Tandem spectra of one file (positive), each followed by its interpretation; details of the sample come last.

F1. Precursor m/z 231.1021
strong (>30%): 115.055 [C9H7+] 141.069 158.075 185.097 [C13H13O+] 186.101
medium (5-30%): 77.038 [C6H5+] 107.084 116.934 131.013 152.063 [C12H8+•] 153.069 [C12H9+] 154.077 169.064 170.073 [C12H10O+•]
Call: C14H15O3+; most likely C14H14O3 as [M+H]+. No structure assigned. Likely class: Naphthalenes. A better scan would help confirm this. It comes off at 766 s.

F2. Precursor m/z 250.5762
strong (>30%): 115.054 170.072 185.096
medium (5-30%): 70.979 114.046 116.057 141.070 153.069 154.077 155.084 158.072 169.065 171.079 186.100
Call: No confident match or formula. It comes off at 757 s.

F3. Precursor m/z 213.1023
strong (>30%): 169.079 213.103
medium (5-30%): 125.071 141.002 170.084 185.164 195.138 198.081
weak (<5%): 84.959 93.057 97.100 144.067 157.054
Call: Ion formula C13H13N2O+; adduct and structure open. A better scan would help confirm this. It comes off at 766 s.

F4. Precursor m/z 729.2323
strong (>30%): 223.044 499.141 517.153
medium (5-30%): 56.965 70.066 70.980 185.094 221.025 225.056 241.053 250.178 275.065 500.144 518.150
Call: Fragments with one fitting formula: 70.066 C4H8N+. It comes off at 757 s.

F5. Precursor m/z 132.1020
strong (>30%): 86.096 [C5H12N+]
medium (5-30%): 55.053 57.058 80.992 87.101 88.015 90.906
weak (<5%): 69.069
Call: C6H14NO2+; most likely C6H13NO2 as [M+H]+. No structure assigned. Likely class: Carboxylic acids and derivatives. A better scan would help confirm this. It comes off at 760 s.
Ranked candidates for C6H13NO2 [M+H]+: Leucine, CC(C)CC(N)C(=O)O, p=0.47; Isoleucine, CCC(C)C(N)C(=O)O, p=0.07; something else, p=0.46

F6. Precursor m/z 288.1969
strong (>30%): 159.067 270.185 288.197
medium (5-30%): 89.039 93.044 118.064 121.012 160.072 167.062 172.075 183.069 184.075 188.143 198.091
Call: Ion formula C18H26NO2+; adduct and structure open. A better scan would help confirm this. It comes off at 763 s.

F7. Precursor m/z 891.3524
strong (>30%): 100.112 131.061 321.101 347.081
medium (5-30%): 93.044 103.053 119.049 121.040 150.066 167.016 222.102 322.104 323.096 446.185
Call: Fragments with one fitting formula: 131.061 C8H7N2+, 100.112 C6H14N+, 93.044 C5H5N2+. It comes off at 742 s.

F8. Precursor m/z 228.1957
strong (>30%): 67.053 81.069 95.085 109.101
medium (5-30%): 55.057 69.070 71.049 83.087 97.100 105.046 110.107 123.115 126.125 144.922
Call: Ion formula C13H26NO2+; adduct and structure open. A better scan would help confirm this. It comes off at 757 s.

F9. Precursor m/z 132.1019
strong (>30%): 86.096 [C5H12N+]
medium (5-30%): 69.070 [C5H9+] 84.080 87.099 104.907 108.998 118.988
weak (<5%): 62.981
Call: [M+H]+ of C6H13NO2; a weak lead is Leucine, CC(C)CC(N)C(=O)O or something close to it. Likely class: Carboxylic acids and derivatives. A better scan would help confirm this. It comes off at 747 s.
Ranked candidates for C6H13NO2 [M+H]+: Leucine, CC(C)CC(N)C(=O)O, p=0.58; Isoleucine, CCC(C)C(N)C(=O)O, p=0.11; something else, p=0.31

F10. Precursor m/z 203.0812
strong (>30%): 185.071 [C11H9N2O+]
medium (5-30%): 54.033 77.005 77.037 103.054 [C8H7+] 115.054 [C9H7+] 115.066 130.061 140.059 145.052 163.029 184.065 186.075 203.081 [precursor]
Call: [M+H]+ of C11H10N2O2, probably Vasicinone, O=c1c2ccccc2nc2n1CCC2O. Likely class: Diazanaphthalenes. A better scan would help confirm this. It comes off at 757 s.
Ranked candidates for C11H10N2O2 [M+H]+: Vasicinone, O=c1c2ccccc2nc2n1CCC2O, p=0.83; something else, p=0.17

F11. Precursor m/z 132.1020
strong (>30%): 86.096 [C5H12N+]
medium (5-30%): 56.048 69.069 [C5H9+] 87.099 90.986 118.985
weak (<5%): 71.931 72.078 102.998
Call: [M+H]+ of C6H13NO2; probably Isoleucine, CCC(C)C(N)C(=O)O or a near isomer. Likely class: Carboxylic acids and derivatives. A better scan would help confirm this. It comes off at 747 s.
Ranked candidates for C6H13NO2 [M+H]+: Isoleucine, CCC(C)C(N)C(=O)O, p=0.78; something else, p=0.22

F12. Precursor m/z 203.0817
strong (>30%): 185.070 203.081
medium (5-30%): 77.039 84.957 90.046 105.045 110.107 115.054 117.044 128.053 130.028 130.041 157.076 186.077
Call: Ion formula C11H11N2O2+; adduct and structure open. It comes off at 757 s.

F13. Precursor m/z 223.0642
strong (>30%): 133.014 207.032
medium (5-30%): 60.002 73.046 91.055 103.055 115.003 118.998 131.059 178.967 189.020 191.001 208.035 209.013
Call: Tentative composition C9H19S3+. It comes off at 744 s.

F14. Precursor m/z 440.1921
strong (>30%): 167.060 [C11H7N2+] 280.146
medium (5-30%): 56.049 167.133 168.065 185.072 194.074 195.058 211.143 214.074 253.176 281.145 308.141 348.052
Call: Tentative composition C22H26N5O5+. A better scan would help confirm this. It comes off at 749 s.

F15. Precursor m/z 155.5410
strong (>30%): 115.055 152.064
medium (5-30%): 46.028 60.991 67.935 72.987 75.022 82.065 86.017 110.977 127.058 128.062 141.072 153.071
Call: No confident match or formula. It comes off at 758 s.

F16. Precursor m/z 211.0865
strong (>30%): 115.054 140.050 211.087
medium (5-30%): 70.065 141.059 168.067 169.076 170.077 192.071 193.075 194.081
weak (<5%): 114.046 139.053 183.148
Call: Ion formula C13H11N2O+; adduct and structure open. A better scan would help confirm this. It comes off at 742 s.

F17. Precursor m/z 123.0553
strong (>30%): 78.033 [C5H4N+] 123.056 [precursor]
medium (5-30%): 66.046 72.936 79.053 80.048 100.945 105.071
Call: [M+H]+ of C6H6N2O, probably Nicotinamide, NC(=O)c1cccnc1. Likely class: Pyridines and derivatives. A better scan would help confirm this. It comes off at 760 s.
Ranked candidates for C6H6N2O [M+H]+: Nicotinamide, NC(=O)c1cccnc1, p=0.83; something else, p=0.17

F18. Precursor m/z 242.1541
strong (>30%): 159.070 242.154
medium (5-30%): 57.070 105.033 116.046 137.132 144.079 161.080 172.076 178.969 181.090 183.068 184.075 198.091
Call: Fragments with one fitting formula: 57.070 C4H9+. It comes off at 765 s.

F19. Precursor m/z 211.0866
strong (>30%): 211.087 [precursor]
medium (5-30%): 115.054 [C9H7+] 140.050 [C10H6N+] 169.076 [C11H9N2+] 193.076 [C13H9N2+]
weak (<5%): 70.065 86.096 116.057 139.056 141.057 [C10H7N+•] 142.064 167.060 [C11H7N2+] 168.069 [C11H8N2+•] 194.078
Call: [M+H]+ of C13H10N2O; a weak lead is 1-acetyl beta carboline, CC(=O)c1nccc2c1[nH]c1ccccc12 or something close to it. It comes off at 743 s.
Ranked candidates for C13H10N2O [M+H]+: 1-acetyl beta carboline, CC(=O)c1nccc2c1[nH]c1ccccc12, p=0.47; 1-(1H-perimidin-2-yl)ethanone, CC(=O)C1=Nc2cccc3cccc(c23)N1, p=0.06; 1-(9H-pyrido[3,4-b]indol-4-yl)ethanone, CC(=O)c1cncc2[nH]c3ccccc3c12, p=0.03; something else, p=0.44

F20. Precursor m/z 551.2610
strong (>30%): 70.065 [C4H8N+] 167.060 [C11H7N2+] 185.072 [C11H9N2O+] 280.146 [C19H20O2+•] 308.139 [C18H18N3O2+]
medium (5-30%): 148.080 168.063 186.073 195.056 [C12H7N2O+] 196.055 244.128 [C8H16N6O3+•] 281.149 309.143 394.197 [C19H28N3O6+]
Call: C28H35N6O6+; most likely C28H34N6O6 as [M+H]+. No structure assigned. Likely class: Carboxylic acids and derivatives. It comes off at 763 s.

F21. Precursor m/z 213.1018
strong (>30%): 105.044 [C6H5N2+] 155.060 [C10H7N2+] 169.077 [C11H9N2+] 170.082 198.079 [C12H10N2O+•] 213.102 [precursor]
medium (5-30%): 51.020 58.960 70.067 77.040 [C6H5+] 141.002 141.051 144.082 184.080
Call: [M+H]+ of C13H12N2O; best candidate, uncertain: Harmine, COc1ccc2c(c1)[nH]c1c(C)nccc12. It comes off at 747 s.
Ranked candidates for C13H12N2O [M+H]+: Harmine, COc1ccc2c(c1)[nH]c1c(C)nccc12, p=0.66; 6-Methoxyharman, COc1ccc2[nH]c3c(C)nccc3c2c1, p=0.09; 4-Methoxy-1-methyl-9h-pyrido[3,4-b]indole, COc1cnc(C)c2[nH]c3ccccc3c12, p=0.03; 7-methoxy-4-methyl-9H-pyrido[3,4-b]indole, COc1ccc2c(c1)[nH]c1cncc(C)c12, p=0.03; something else, p=0.19

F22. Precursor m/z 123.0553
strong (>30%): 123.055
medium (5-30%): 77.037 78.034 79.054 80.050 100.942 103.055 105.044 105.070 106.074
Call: Ion formula C6H7N2O+; adduct and structure open. A better scan would help confirm this. It comes off at 751 s.

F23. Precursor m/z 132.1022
strong (>30%): 86.096 [C5H12N+]
medium (5-30%): 56.050 [C3H6N+] 69.069 81.045 87.098 88.014
weak (<5%): 80.993 99.002
Call: [M+H]+ of C6H13NO2; a weak lead is Leucine, CC(C)CC(N)C(=O)O or something close to it. Likely class: Carboxylic acids and derivatives. A better scan would help confirm this. It comes off at 748 s.
Ranked candidates for C6H13NO2 [M+H]+: Leucine, CC(C)CC(N)C(=O)O, p=0.57; Isoleucine, CCC(C)C(N)C(=O)O, p=0.11; something else, p=0.32

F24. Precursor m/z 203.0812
strong (>30%): 185.071 [C11H9N2O+]
medium (5-30%): 55.017 [C3H3O+] 67.040 82.029 [C4H4NO+] 84.959 98.038 105.046 129.053 130.039 130.065 [C9H8N+] 158.057 184.062 186.074 203.082 [precursor]
Call: [M+H]+ of C11H10N2O2; best candidate, uncertain: Vasicinone, O=c1c2ccccc2nc2n1CCC2O. A better scan would help confirm this. It comes off at 743 s.
Ranked candidates for C11H10N2O2 [M+H]+: Vasicinone, O=c1c2ccccc2nc2n1CCC2O, p=0.54; something else, p=0.46

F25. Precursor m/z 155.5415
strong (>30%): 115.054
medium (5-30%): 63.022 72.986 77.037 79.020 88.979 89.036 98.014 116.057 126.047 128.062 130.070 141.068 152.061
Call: No confident match or formula. It comes off at 759 s.

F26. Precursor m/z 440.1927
strong (>30%): 167.060 [C11H7N2+] 185.073 280.145 [C17H18N3O+]
medium (5-30%): 83.049 [C5H7O+] 94.064 108.089 122.947 140.049 [C10H6N+] 195.055 [C12H7N2O+] 214.072 224.083 261.122 308.140 [C18H18N3O2+] 309.142
Call: Tentative composition C22H26N5O5+. A better scan would help confirm this. It comes off at 750 s.

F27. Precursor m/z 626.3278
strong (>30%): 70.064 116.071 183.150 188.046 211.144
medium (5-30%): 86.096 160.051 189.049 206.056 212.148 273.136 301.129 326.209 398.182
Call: Fragments with one fitting formula: 116.071 C5H10NO2+. It comes off at 745 s.

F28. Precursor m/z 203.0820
strong (>30%): 185.072 [C11H9N2O+] 203.081 [precursor]
medium (5-30%): 77.037 104.049 [C7H6N+] 128.049 [C9H6N+] 129.058 140.051 168.064 175.086 [C10H11N2O+] 186.078
weak (<5%): 130.066 [C9H8N+] 145.099 161.068 187.022
Call: [M+H]+ of C11H10N2O2; best candidate, uncertain: Vasicinone, O=c1c2ccccc2nc2n1CCC2O. Likely class: Diazanaphthalenes. It comes off at 744 s.
Ranked candidates for C11H10N2O2 [M+H]+: Vasicinone, O=c1c2ccccc2nc2n1CCC2O, p=0.64; something else, p=0.36

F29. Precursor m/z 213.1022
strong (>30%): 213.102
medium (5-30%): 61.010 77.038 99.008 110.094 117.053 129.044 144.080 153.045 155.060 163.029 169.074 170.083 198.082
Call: C13H13N2O+; most likely C13H12N2O as [M+H]+. No structure assigned. It comes off at 748 s.

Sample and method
Species: Pseudomonas aeruginosa
Acquired on: timsTOF Pro
Study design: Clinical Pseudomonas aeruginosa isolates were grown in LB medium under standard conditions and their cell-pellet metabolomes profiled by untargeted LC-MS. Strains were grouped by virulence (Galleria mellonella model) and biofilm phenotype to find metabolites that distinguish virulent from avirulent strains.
Material: bacterial cell pellet
Medium: LB medium
Method: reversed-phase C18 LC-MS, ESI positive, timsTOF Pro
Time: grown to OD600 about 2
Strain: isolate ZG8510487
Extract: methanol
Study: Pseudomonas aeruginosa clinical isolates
